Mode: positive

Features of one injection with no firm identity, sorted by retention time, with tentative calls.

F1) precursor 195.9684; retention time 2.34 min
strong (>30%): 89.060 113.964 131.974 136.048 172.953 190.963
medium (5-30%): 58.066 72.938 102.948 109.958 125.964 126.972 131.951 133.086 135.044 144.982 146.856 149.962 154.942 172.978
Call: Reads as inorganic or metal-containing ion. Estimated probability 0.80.

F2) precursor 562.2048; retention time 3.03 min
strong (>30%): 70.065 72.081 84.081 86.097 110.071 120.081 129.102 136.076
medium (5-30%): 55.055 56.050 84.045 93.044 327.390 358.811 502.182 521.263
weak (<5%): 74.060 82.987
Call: By mass alone: 136.076 C8H10NO+, 129.102 C6H13N2O+, 120.081 C8H10N+, 110.071 C5H8N3+, 93.044 C5H5N2+, 86.097 C5H12N+, 84.081 C5H10N+, 84.045 C4H6NO+, 72.081 C4H10N+, 70.065 C4H8N+. Possible markers: 136.076 (tyrosine immonium), 120.081 (phenylalanine immonium), 110.071 (histidine immonium).

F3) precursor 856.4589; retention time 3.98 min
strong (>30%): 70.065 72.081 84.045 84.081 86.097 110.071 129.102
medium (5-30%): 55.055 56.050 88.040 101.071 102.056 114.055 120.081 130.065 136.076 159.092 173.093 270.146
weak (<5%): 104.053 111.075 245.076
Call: By mass alone: 159.092 C10H11N2+, 136.076 C8H10NO+, 130.065 C9H8N+, 129.102 C6H13N2O+, 120.081 C8H10N+, 114.055 C5H8NO2+, 110.071 C5H8N3+, 101.071 C4H9N2O+, 88.040 C3H6NO2+, 86.097 C5H12N+, 84.081 C5H10N+, 84.045 C4H6NO+, 72.081 C4H10N+, 70.065 C4H8N+. Possible markers: 159.092 (tryptophan immonium), 130.065 (indole methylene), 120.081 (phenylalanine immonium).

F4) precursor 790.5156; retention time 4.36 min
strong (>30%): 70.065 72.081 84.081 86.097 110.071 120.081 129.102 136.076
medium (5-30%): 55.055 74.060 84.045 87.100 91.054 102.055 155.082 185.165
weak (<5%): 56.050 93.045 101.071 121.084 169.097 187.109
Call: By mass alone: 155.082 C7H11N2O2+, 136.076 C8H10NO+, 129.102 C6H13N2O+, 120.081 C8H10N+, 110.071 C5H8N3+, 102.055 C4H8NO2+, 91.054 C7H7+, 86.097 C5H12N+, 84.081 C5H10N+, 84.045 C4H6NO+, 74.060 C3H8NO+, 72.081 C4H10N+, 70.065 C4H8N+. Possible markers: 136.076 (tyrosine immonium), 120.081 (phenylalanine immonium), 110.071 (histidine immonium).

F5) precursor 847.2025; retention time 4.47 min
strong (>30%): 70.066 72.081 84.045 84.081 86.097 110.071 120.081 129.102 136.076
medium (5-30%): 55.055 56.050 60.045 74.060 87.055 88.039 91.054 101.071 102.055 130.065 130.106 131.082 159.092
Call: By mass alone: 159.092 C10H11N2+, 136.076 C8H10NO+, 131.082 C5H11N2O2+, 130.065 C9H8N+, 129.102 C6H13N2O+, 120.081 C8H10N+, 110.071 C5H8N3+, 102.055 C4H8NO2+, 101.071 C4H9N2O+, 91.054 C7H7+, 88.039 C3H6NO2+, 87.055 C3H7N2O+, 86.097 C5H12N+, 84.081 C5H10N+, 84.045 C4H6NO+, 74.060 C3H8NO+, 72.081 C4H10N+, 70.066 C4H8N+, 60.045 C2H6NO+, 56.050 C3H6N+. Possible markers: 159.092 (tryptophan immonium), 136.076 (tyrosine immonium), 120.081 (phenylalanine immonium).

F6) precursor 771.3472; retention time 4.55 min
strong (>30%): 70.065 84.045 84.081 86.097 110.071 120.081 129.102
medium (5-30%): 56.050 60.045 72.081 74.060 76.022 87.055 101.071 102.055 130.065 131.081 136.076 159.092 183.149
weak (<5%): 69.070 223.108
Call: By mass alone: 159.092 C10H11N2+, 136.076 C8H10NO+, 131.081 C5H11N2O2+, 130.065 C9H8N+, 129.102 C6H13N2O+, 120.081 C8H10N+, 110.071 C5H8N3+, 102.055 C4H8NO2+, 101.071 C4H9N2O+, 87.055 C3H7N2O+, 86.097 C5H12N+, 84.081 C5H10N+, 84.045 C4H6NO+, 74.060 C3H8NO+, 72.081 C4H10N+, 70.065 C4H8N+, 60.045 C2H6NO+, 56.050 C3H6N+. Possible markers: 136.076 (tyrosine immonium), 120.081 (phenylalanine immonium), 110.071 (histidine immonium).

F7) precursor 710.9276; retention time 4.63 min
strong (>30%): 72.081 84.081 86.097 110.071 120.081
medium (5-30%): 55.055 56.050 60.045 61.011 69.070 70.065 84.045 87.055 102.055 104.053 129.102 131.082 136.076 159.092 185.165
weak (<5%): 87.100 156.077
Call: By mass alone: 159.092 C10H11N2+, 136.076 C8H10NO+, 131.082 C5H11N2O2+, 129.102 C6H13N2O+, 120.081 C8H10N+, 110.071 C5H8N3+, 102.055 C4H8NO2+, 87.055 C3H7N2O+, 86.097 C5H12N+, 84.081 C5H10N+, 84.045 C4H6NO+, 72.081 C4H10N+, 70.065 C4H8N+, 69.070 C5H9+, 60.045 C2H6NO+, 56.050 C3H6N+, 55.055 C4H7+. Possible markers: 136.076 (tyrosine immonium), 120.081 (phenylalanine immonium), 110.071 (histidine immonium).

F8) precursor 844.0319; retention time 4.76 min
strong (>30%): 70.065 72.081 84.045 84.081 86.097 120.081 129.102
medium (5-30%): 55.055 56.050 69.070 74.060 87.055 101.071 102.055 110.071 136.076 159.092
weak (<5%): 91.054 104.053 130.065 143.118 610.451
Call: By mass alone: 159.092 C10H11N2+, 136.076 C8H10NO+, 129.102 C6H13N2O+, 120.081 C8H10N+, 110.071 C5H8N3+, 102.055 C4H8NO2+, 101.071 C4H9N2O+, 87.055 C3H7N2O+, 86.097 C5H12N+, 84.081 C5H10N+, 84.045 C4H6NO+, 74.060 C3H8NO+, 72.081 C4H10N+, 70.065 C4H8N+, 69.070 C5H9+, 56.050 C3H6N+, 55.055 C4H7+. Possible markers: 136.076 (tyrosine immonium), 120.081 (phenylalanine immonium), 110.071 (histidine immonium).

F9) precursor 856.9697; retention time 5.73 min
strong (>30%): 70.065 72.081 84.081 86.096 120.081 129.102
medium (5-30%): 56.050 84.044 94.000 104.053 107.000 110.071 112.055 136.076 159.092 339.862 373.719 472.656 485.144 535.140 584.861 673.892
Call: By mass alone: 159.092 C10H11N2+, 136.076 C8H10NO+, 129.102 C6H13N2O+, 120.081 C8H10N+, 110.071 C5H8N3+, 86.096 C5H12N+, 84.081 C5H10N+, 84.044 C4H6NO+, 72.081 C4H10N+, 70.065 C4H8N+, 56.050 C3H6N+. Possible markers: 120.081 (phenylalanine immonium), 86.096 (leucine or isoleucine immonium), 84.081 (lysine or pipecolate immonium).

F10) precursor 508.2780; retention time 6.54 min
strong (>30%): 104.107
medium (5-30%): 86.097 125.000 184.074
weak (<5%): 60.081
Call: Ranked ion formulas (unconfirmed): C27H39N3NaO5+ (90% of fragment height). By mass alone: 104.107 C5H14NO+, 86.097 C5H12N+. Possible markers: 104.107 (choline).
